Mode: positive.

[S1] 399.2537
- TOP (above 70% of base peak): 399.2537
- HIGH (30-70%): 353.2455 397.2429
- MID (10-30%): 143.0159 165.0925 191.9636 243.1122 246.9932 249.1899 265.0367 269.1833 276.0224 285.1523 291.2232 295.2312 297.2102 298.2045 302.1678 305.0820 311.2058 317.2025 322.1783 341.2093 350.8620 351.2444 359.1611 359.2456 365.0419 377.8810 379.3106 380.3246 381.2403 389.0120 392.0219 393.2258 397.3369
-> Precursor loses H2O to 381.2403, CH2O2 to 353.2455. Formula: undetermined. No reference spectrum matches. Eluted at 5.7 min.

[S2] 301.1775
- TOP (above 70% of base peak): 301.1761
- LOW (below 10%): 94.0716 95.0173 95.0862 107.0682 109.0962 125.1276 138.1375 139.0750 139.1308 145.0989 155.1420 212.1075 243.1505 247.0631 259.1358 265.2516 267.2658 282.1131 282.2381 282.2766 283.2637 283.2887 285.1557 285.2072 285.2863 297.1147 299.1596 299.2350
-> Best ion formula, uncertain: C17H26NaO3+. This ion alone may not settle the call. Eluted at 5.5 min.

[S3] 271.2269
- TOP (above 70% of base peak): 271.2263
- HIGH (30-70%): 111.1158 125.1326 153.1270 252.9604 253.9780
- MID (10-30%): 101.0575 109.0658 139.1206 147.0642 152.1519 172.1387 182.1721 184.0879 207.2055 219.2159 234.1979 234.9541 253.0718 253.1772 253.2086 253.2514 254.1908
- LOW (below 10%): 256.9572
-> Best ion formula, uncertain: C16H31O3+. This ion alone may not settle the call. Eluted at 5.9 min.

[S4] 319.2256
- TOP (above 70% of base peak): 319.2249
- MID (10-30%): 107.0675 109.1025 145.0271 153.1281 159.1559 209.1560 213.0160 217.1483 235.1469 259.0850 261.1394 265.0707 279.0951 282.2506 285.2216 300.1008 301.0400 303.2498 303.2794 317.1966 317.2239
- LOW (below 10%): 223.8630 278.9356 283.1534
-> Best ion formula, uncertain: C18H32NaO3+. This ion alone may not settle the call. Eluted at 5.6 min.

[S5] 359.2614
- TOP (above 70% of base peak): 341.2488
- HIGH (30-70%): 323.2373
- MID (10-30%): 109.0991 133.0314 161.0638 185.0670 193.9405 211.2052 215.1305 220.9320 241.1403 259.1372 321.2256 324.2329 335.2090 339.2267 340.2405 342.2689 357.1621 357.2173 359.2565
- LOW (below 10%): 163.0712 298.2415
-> Best ion formula, uncertain: C23H35O3+. This scan alone may not settle the call. Eluted at 5.6 min.

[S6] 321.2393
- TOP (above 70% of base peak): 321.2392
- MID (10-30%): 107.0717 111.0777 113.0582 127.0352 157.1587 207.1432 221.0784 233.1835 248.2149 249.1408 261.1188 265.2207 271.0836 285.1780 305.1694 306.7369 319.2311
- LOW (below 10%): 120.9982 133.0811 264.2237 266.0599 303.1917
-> Best ion formula, uncertain: C18H34NaO3+. This ion alone may not settle the call. Eluted at 5.4 min.

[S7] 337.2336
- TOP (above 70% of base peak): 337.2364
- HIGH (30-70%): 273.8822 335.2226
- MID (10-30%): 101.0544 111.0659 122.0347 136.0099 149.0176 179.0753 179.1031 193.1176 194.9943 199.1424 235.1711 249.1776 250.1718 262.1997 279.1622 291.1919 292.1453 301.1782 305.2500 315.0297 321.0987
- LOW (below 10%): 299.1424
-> Best ion formula, uncertain: C20H33O4+. This scan alone may not settle the call. Eluted at 5.6 min.

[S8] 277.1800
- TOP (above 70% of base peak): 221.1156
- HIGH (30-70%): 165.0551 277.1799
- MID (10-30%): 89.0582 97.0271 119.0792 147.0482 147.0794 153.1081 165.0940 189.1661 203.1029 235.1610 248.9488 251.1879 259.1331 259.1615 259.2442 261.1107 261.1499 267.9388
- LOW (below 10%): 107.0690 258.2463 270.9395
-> Best ion formula, uncertain: C17H25O3+. (p = 0.70). Eluted at 5.6 min.
Annotated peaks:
97.0271: C5H5O2+
107.0690: C4H11O3+
147.0794: C10H11O+
165.0551: C9H9O3+
189.1661: C14H21+
221.1156: C13H17O3+
261.1499: C16H21O3+
277.1799: C17H25O3+ precursor

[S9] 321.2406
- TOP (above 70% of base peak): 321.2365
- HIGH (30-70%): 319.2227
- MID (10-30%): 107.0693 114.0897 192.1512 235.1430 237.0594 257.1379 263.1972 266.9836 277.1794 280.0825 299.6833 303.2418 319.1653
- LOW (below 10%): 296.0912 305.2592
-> Ion formula C18H34NaO3+; adduct and structure open. This ion alone may not settle the call. Eluted at 6.1 min.

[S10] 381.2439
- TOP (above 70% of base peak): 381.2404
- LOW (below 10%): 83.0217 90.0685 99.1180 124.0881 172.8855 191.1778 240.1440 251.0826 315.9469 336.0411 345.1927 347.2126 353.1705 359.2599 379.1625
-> Best ion formula, uncertain: C23H34NaO3+. This ion alone may not settle the call. Eluted at 5.4 min.

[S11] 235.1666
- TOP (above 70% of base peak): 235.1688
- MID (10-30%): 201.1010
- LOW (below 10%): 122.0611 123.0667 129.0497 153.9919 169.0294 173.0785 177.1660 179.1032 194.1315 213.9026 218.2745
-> Best ion formula, uncertain: C15H23O2+. This scan alone may not settle the call. Eluted at 5.8 min.

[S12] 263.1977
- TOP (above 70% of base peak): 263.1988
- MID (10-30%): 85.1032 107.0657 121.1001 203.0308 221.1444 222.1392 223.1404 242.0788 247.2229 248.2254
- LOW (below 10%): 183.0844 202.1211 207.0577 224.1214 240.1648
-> Best ion formula, uncertain: C15H28NaO2+. This ion alone may not settle the call. Eluted at 5.9 min.

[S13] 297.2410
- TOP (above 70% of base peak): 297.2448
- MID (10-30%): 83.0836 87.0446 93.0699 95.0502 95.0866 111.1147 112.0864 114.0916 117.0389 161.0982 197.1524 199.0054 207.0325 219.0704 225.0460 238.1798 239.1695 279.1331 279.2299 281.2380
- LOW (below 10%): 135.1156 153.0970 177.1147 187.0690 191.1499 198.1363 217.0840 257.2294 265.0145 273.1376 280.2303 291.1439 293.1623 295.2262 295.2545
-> Best ion formula, uncertain: C18H33O3+. Eluted at 5.5 min.

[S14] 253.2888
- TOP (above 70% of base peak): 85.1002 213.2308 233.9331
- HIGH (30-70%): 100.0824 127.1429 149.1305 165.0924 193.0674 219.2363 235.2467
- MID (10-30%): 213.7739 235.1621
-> Best ion formula, uncertain: C18H37+. This ion alone may not settle the call. Eluted at 6.0 min.

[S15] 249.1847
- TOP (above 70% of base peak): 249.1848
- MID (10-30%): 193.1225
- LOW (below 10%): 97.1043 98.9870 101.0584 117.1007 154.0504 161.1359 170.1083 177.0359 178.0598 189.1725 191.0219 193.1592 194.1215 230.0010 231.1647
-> Best ion formula, uncertain: C16H25O2+. This scan alone may not settle the call. Eluted at 5.9 min.

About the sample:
MS platform: maXis
Run type: blank
Method: C18 reverse phase, ESI positive, maXis
Project: Shiseido skin samples
